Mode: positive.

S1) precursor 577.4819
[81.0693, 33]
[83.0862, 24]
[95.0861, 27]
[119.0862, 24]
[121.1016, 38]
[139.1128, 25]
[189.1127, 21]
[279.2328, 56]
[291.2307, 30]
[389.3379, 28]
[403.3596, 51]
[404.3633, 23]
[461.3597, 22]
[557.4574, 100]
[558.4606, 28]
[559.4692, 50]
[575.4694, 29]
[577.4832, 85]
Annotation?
Main product ions: 279.2328 C18H31O2+, 139.1128 C9H15O+, 121.1016 C9H13+, 95.0861 C7H11+, 83.0862 C6H11+, 81.0693 C6H9+. Ion formula probably C36H65O5+. Retention time: 11.7 min.

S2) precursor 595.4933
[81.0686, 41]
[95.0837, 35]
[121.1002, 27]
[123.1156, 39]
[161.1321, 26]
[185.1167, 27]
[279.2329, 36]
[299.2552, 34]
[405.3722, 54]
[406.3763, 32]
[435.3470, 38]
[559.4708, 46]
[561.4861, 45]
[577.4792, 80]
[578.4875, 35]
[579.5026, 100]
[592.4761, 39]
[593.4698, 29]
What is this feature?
The ion is C36H67O6+. A better scan would help confirm this. Retention time: 11.8 min.

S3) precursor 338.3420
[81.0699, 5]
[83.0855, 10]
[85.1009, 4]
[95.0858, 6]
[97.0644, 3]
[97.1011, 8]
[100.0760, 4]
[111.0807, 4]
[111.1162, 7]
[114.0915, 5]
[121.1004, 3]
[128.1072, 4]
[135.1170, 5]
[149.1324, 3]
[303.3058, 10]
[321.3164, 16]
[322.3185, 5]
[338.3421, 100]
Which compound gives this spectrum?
Precursor loses NH3 to 321.3164, H2O + NH3 to 303.3058. A weak lead: FA 22:1 amide, C22H43NO, [M+H]+. Estimated probability 0.50. Retention time: 11.8 min.

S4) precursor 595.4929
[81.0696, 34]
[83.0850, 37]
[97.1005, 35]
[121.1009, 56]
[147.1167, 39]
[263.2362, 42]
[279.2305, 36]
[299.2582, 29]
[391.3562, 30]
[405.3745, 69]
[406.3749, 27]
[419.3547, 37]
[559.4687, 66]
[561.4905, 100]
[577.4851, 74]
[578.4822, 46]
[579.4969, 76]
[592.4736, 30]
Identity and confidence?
Ion formula probably C36H67O6+. Retention time: 11.8 min.

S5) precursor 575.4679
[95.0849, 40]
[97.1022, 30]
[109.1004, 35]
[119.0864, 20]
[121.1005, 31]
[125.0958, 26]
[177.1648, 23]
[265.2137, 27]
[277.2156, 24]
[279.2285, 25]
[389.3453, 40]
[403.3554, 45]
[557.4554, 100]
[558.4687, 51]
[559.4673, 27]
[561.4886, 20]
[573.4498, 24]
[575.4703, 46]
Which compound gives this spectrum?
Ion formula probably C36H63O5+. A better scan would help confirm this. Retention time: 11.8 min.

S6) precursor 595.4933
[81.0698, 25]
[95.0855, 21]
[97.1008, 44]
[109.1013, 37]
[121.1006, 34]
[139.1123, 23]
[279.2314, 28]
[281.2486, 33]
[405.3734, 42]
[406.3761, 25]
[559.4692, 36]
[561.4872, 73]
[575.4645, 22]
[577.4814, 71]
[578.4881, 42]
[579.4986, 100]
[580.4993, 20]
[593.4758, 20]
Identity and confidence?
The ion is C36H67O6+. A better scan would help confirm this. Estimated probability 0.95. Retention time: 11.8 min.

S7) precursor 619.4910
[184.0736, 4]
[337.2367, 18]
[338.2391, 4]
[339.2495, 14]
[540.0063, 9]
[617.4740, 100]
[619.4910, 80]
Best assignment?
Ion formula probably C36H68NaO6+. A better scan would help confirm this. Retention time: 11.8 min.

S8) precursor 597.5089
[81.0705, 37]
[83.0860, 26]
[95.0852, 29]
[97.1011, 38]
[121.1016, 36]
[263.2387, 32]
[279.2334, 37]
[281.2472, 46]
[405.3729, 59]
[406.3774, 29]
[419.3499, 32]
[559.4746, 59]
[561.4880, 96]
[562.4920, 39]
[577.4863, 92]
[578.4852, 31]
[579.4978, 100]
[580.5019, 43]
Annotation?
Precursor loses H2O to 579.4978, 2 H2O to 561.4880. Ion formula probably C36H69O6+. Estimated probability 0.76. Retention time: 11.8 min.

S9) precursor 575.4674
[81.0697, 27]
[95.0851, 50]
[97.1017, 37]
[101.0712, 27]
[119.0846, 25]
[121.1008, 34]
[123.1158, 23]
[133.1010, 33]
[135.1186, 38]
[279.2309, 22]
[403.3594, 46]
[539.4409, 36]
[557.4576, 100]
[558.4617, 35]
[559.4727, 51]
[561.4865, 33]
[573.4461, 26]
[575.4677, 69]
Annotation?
Precursor loses H2O to 557.4576. Ion formula probably C36H63O5+. A better scan would help confirm this. Retention time: 11.8 min.

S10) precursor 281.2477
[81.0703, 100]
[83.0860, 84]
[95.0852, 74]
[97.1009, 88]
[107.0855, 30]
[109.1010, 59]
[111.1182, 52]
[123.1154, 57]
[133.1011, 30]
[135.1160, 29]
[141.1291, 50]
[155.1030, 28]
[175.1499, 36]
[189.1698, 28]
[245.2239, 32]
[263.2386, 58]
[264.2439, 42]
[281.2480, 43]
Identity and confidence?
The ion is C18H33O2+. Retention time: 11.9 min.

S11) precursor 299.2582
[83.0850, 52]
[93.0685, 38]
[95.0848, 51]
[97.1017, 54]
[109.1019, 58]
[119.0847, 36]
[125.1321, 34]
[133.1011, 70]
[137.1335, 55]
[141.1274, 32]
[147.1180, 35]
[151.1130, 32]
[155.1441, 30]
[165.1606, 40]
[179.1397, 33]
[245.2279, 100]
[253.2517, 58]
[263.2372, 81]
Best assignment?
Precursor loses 2 H2O to 263.2372, CH2O2 to 253.2517. Small ions: 141.1274 C9H17O+, 125.1321 C9H17+, 97.1017 C7H13+. Retention time: 11.9 min.

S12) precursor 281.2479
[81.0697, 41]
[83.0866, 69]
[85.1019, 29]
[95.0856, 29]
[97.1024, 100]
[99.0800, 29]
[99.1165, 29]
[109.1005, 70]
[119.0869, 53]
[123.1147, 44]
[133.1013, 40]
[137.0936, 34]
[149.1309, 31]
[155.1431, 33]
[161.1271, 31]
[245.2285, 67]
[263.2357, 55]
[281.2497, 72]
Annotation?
Small ions: 155.1431 C10H19O+, 99.1165 C7H15+, 95.0856 C7H11+, 81.0697 C6H9+. Retention time: 11.9 min.

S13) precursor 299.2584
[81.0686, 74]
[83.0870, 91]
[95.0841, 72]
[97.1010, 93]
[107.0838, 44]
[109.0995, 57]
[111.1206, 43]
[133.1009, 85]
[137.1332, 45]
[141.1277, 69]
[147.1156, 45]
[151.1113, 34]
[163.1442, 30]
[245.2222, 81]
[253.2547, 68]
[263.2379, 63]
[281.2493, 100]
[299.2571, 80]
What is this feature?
Precursor loses 2 H2O to 263.2379. Assigned ions: 263.2379 C18H31O+, 151.1113 C10H15O+, 141.1277 C9H17O+, 137.1332 C10H17+, 133.1009 C10H13+, 97.1010 C7H13+. The ion is C18H35O3+. Retention time: 11.9 min.

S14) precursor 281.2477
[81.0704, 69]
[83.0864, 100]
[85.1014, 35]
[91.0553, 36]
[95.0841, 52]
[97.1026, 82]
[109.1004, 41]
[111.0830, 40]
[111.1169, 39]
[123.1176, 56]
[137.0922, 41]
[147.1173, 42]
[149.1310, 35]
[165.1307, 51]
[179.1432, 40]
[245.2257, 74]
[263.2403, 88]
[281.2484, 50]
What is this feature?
Precursor loses 2 H2O to 245.2257. The ion is C18H33O2+. A better scan would help confirm this. Retention time: 11.9 min.

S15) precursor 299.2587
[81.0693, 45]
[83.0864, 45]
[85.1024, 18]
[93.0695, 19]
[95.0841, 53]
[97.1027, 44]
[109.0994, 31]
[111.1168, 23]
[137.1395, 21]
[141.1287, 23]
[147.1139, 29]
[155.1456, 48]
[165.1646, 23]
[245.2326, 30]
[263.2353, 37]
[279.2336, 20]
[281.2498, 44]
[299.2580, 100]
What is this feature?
The ion is C18H35O3+. Retention time: 11.9 min.

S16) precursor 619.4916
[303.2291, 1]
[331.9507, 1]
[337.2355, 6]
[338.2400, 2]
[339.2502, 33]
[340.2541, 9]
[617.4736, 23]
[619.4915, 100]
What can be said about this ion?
Ion formula probably C36H68NaO6+. A better scan would help confirm this. Estimated probability 0.81. Retention time: 11.9 min.

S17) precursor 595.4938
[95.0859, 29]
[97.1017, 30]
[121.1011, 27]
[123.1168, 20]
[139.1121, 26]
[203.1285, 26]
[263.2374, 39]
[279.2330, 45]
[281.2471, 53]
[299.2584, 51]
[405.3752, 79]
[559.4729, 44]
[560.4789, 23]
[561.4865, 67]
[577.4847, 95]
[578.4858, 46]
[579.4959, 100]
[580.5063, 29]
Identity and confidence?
Precursor loses H2O to 577.4847, 2 H2O to 559.4729. Peaks explained: 577.4847 C36H65O5+, 559.4729 C36H63O4+, 299.2584 C18H35O3+, 281.2471 C18H33O2+, 279.2330 C18H31O2+, 263.2374 C18H31O+. Ion formula probably C36H67O6+. Estimated probability 0.87. Retention time: 11.9 min.

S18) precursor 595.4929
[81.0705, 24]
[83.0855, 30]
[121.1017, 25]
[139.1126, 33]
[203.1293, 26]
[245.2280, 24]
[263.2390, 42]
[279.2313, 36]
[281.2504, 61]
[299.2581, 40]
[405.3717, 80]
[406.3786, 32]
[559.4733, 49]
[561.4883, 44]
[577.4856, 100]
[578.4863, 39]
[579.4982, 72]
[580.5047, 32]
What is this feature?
Precursor loses 2 H2O to 559.4733. Assigned ions: 559.4733 C36H63O4+, 405.3717 C27H49O2+. Ion formula probably C36H67O6+. Retention time: 11.9 min.

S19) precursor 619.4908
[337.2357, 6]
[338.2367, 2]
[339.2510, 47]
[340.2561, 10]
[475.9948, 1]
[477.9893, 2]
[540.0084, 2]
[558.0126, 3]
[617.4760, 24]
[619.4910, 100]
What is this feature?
Ion formula probably C36H68NaO6+. A better scan would help confirm this. Estimated probability 0.81. Retention time: 11.9 min.

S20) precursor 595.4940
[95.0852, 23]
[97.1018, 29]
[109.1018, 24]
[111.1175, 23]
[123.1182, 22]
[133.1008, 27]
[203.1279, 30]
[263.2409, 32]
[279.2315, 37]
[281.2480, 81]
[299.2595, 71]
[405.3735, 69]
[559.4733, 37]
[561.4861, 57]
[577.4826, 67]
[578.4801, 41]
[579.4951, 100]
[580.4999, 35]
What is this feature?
Precursor loses H2O to 577.4826, 2 H2O to 559.4733. Ion C36H67O6+, likely [M+H]+ of C36H66O6; structure open. Estimated probability 0.89. Retention time: 11.9 min.

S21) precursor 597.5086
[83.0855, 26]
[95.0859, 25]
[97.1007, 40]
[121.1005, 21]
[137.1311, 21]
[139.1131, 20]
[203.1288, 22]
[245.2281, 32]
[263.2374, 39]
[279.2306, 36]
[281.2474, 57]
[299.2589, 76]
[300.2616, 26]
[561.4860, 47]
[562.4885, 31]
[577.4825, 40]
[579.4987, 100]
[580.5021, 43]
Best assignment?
Precursor loses H2O to 579.4987. Fragments: 579.4987 C36H67O5+, 299.2589 C18H35O3+, 281.2474 C18H33O2+, 97.1007 C7H13+. Ion formula probably C36H69O6+. Estimated probability 0.80. Retention time: 12.0 min.

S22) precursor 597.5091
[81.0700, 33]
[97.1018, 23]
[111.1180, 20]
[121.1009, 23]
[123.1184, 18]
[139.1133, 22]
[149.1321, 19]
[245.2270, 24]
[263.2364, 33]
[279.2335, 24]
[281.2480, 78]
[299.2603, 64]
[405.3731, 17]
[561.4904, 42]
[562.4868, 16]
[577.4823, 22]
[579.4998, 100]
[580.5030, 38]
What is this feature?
Precursor loses H2O to 579.4998. Peaks explained: 579.4998 C36H67O5+, 281.2480 C18H33O2+, 81.0700 C6H9+. Ion formula probably C36H69O6+. Estimated probability 0.80. Retention time: 12.0 min.

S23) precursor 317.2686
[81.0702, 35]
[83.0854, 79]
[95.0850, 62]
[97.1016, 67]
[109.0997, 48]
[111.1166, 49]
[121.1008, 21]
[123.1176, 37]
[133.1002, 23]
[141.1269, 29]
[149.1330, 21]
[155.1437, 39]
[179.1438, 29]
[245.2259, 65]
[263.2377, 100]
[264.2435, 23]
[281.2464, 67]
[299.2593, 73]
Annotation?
Precursor loses H2O to 299.2593, 2 H2O to 281.2464, 3 H2O to 263.2377. [M+H]+ of C18H36O4; a weak lead is 10,12-dihydroxyoctadecanoic acid, CCCCCCC(O)CC(O)CCCCCCCCC(=O)O or something close to it. Likely class: Fatty Acyls. Estimated probability 0.50. Retention time: 12.0 min.
Possible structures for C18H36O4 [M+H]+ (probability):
  9,10-Dihydroxystearic acid, CCCCCCCCC(O)C(O)CCCCCCCC(=O)O 11%
  10,13-dihydroxyoctadecanoic acid, CCCCCC(O)CCC(O)CCCCCCCCC(=O)O 8%
  8,11-dihydroxyoctadecanoic acid, CCCCCCCC(O)CCC(O)CCCCCCC(=O)O 6%
  10,12-dihydroxyoctadecanoic acid, CCCCCCC(O)CC(O)CCCCCCCCC(=O)O 6%
  9,12-dihydroxy stearic acid, CCCCCCC(O)CCC(O)CCCCCCCC(=O)O 5%
  other 64%

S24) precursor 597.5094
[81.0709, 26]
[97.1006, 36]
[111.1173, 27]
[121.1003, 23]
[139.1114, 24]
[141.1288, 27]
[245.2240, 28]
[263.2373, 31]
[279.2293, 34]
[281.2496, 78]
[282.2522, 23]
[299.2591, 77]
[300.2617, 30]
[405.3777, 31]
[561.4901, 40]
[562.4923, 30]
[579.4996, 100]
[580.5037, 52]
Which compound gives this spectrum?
Precursor loses H2O to 579.4996. Ion formula probably C36H69O6+. A better scan would help confirm this. Estimated probability 0.89. Retention time: 12.0 min.

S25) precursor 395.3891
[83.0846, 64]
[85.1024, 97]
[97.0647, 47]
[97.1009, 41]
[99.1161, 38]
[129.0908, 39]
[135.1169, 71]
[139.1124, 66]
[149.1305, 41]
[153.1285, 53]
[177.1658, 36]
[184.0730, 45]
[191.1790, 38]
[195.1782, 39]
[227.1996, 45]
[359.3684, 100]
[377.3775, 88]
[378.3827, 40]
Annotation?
Precursor loses H2O to 377.3775, 2 H2O to 359.3684. Small ions: 135.1169 C10H15+, 129.0908 C7H13O2+, 97.1009 C7H13+, 97.0647 C6H9O+. Retention time: 12.0 min.

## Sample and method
Species: Homo sapiens
Acquired on: maXis 4G
Preparation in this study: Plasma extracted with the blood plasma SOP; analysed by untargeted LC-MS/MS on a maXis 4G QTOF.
Material: blood plasma
Clinical group: healthy
Title: Nobel twin study blood plasma
